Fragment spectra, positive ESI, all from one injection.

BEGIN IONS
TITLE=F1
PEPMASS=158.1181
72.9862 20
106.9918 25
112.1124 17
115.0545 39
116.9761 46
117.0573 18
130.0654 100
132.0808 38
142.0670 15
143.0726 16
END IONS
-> Tentative composition C8H16NO2+. The call may need more than this one scan. Much of the strong signal is not assigned to this ion. It comes off at 247 s.

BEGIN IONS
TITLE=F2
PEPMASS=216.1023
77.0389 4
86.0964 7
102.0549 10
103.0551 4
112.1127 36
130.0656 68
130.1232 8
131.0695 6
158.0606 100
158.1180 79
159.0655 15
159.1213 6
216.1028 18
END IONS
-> Tentative composition C13H14NO2+. It comes off at 354 s.
Peaks:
- 77.0389 = C6H5+
- 102.0549 = C4H8NO2+
- 130.0656 = C9H8N+ loss of C4H6O2
- 158.0606 = C10H8NO+ loss of C3H6O
- 216.1028 = C13H14NO2+ (precursor)

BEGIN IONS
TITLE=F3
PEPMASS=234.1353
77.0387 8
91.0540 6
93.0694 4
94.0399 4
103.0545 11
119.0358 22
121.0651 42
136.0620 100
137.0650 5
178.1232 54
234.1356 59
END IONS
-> Tentative composition C11H16N5O+. A better scan would help confirm this. It comes off at 390 s.
Peaks:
- 77.0387 = C6H5+
- 91.0540 = C7H7+
- 93.0694 = C7H9+
- 103.0545 = C8H7+
- 119.0358 = C5H3N4+
- 121.0651 = C8H9O+
- 136.0620 = C5H6N5+ loss of C6H10O
- 234.1356 = C11H16N5O+ (precursor)

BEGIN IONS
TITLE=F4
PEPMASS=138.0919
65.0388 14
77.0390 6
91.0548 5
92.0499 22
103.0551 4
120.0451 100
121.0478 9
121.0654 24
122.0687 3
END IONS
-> The ion is C8H12NO+. Much of the strong signal is not assigned to this ion. It comes off at 414 s.

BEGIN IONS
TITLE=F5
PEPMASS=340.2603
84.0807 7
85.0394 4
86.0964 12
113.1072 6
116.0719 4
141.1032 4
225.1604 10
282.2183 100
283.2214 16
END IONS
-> Ranked ion formulas (unconfirmed): C18H34N3O3+ (score 0.73, explains 88%). The first would be C18H33N3O3 as [M+H]+. If C18H34N3O3+: peaks explained: 282.2183 C15H28N3O2+, 225.1604 C12H21N2O2+, 116.0719 C5H10NO2+, 113.1072 C6H13N2+, 86.0964 C5H12N+, 85.0394 C3H5N2O+, 84.0807 C5H10N+. It comes off at 438 s.

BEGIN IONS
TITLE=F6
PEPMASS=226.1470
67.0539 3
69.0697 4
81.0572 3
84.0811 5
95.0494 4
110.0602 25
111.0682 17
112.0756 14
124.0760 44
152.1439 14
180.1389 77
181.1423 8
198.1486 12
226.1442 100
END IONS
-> C12H20NO3+; most likely C12H19NO3 as [M+H]+. No structure assigned. It comes off at 568 s.
Peaks:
- 67.0539 = C5H7+
- 69.0697 = C5H9+
- 84.0811 = C5H10N+
- 95.0494 = C6H7O+
- 110.0602 = C6H8NO+
- 112.0756 = C6H10NO+
- 124.0760 = C7H10NO+
- 152.1439 = C10H18N+ loss of C2H2O3
- 180.1389 = C11H18NO+ loss of CH2O2
- 198.1486 = C11H20NO2+ loss of CO
- 226.1442 = C12H20NO3+ (precursor)

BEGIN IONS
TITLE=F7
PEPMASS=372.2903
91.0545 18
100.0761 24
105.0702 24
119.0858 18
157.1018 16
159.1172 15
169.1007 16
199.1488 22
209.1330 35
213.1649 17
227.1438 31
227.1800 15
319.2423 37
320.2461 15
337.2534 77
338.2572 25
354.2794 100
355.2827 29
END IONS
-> [M+H-2H2O]+ of C24H41NO4; a weak lead is CC(CCC(N)=O)C1CCC2C3C(O)CC4CC(O)CCC4(C)C3CC(O)C12C or something close to it. It comes off at 733 s.
Peaks:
- 91.0545 = C7H7+
- 100.0761 = C5H10NO+
- 105.0702 = C8H9+
- 119.0858 = C9H11+
- 157.1018 = C12H13+
- 159.1172 = C12H15+
- 169.1007 = C13H13+
- 199.1488 = C15H19+
- 213.1649 = C16H21+
- 227.1438 = C16H19O+
- 227.1800 = C17H23+
- 319.2423 = C24H31+ loss of 2 H2O + NH3
- 337.2534 = C24H33O+ loss of H2O + NH3
- 354.2794 = C24H36NO+ loss of H2O
Possible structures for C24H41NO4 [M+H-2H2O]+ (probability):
- CC(CCC(N)=O)C1CCC2C3C(O)CC4CC(O)CCC4(C)C3CC(O)C12C, p=38%
- something else, p=62%

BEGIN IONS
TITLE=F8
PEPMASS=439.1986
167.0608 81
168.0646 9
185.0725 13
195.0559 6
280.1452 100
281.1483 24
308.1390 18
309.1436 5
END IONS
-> C23H27N4O5+; most likely C23H26N4O5 as [M+H]+. No structure assigned. It comes off at 756 s.
Peaks:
- 167.0608 = C11H7N2+
- 185.0725 = C11H9N2O+
- 195.0559 = C12H7N2O+
- 280.1452 = C17H18N3O+
- 308.1390 = C18H18N3O2+

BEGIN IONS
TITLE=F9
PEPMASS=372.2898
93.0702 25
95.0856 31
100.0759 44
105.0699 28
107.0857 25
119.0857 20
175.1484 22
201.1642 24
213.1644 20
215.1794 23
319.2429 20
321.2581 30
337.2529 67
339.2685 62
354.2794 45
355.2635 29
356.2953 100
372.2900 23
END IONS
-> The ion is C24H38NO2+. It comes off at 819 s.
Peaks:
- 93.0702 = C7H9+
- 95.0856 = C7H11+
- 100.0759 = C5H10NO+
- 105.0699 = C8H9+
- 107.0857 = C8H11+
- 119.0857 = C9H11+
- 175.1484 = C13H19+
- 201.1642 = C15H21+
- 213.1644 = C16H21+
- 215.1794 = C16H23+
- 319.2429 = C24H31+ loss of 2 H2O + NH3
- 337.2529 = C24H33O+ loss of H2O + NH3
- 354.2794 = C24H36NO+ loss of H2O
- 355.2635 = C24H35O2+ loss of NH3
- 372.2900 = C24H38NO2+ (precursor)

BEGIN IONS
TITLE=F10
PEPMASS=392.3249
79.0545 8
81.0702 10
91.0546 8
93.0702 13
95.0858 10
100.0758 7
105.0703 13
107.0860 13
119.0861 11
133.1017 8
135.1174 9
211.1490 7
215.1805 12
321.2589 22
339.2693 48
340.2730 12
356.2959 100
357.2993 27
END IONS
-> Low-mass fragments fit 135.1174 C10H15+, 133.1017 C10H13+, 119.0861 C9H11+, 107.0860 C8H11+, 105.0703 C8H9+, 95.0858 C7H11+, 93.0702 C7H9+, 91.0546 C7H7+, 81.0702 C6H9+, 79.0545 C6H7+. It comes off at 830 s.

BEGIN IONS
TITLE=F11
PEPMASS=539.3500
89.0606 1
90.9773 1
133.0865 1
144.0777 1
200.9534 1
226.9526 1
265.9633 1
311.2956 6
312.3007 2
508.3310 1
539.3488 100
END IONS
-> Low-mass fragments fit 133.0865 C6H13O3+, 89.0606 C4H9O2+. It comes off at 1277 s.

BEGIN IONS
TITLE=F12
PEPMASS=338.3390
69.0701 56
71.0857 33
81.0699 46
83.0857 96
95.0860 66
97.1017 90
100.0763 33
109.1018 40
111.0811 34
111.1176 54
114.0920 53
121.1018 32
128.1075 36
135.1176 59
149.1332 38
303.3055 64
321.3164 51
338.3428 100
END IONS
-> Low-mass fragments fit 135.1176 C10H15+, 128.1075 C7H14NO+, 121.1018 C9H13+, 114.0920 C6H12NO+, 111.1176 C8H15+, 111.0811 C7H11O+, 109.1018 C8H13+, 100.0763 C5H10NO+, 97.1017 C7H13+, 95.0860 C7H11+, 83.0857 C6H11+, 81.0699 C6H9+, 71.0857 C5H11+, 69.0701 C5H9+. It comes off at 1302 s.

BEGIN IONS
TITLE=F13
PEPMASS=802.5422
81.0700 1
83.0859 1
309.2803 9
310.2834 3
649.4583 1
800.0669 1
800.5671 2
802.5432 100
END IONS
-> Low-mass fragments fit 83.0859 C6H11+, 81.0700 C6H9+. It comes off at 1634 s.

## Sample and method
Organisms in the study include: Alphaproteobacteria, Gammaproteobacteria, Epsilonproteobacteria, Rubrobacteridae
Instrument: maXis
Preparation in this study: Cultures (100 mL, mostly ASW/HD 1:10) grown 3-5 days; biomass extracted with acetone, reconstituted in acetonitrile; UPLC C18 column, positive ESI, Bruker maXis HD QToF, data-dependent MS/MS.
Extract: acetone extract of biomass
Method: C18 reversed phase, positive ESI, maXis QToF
Material: bacterial cells
Data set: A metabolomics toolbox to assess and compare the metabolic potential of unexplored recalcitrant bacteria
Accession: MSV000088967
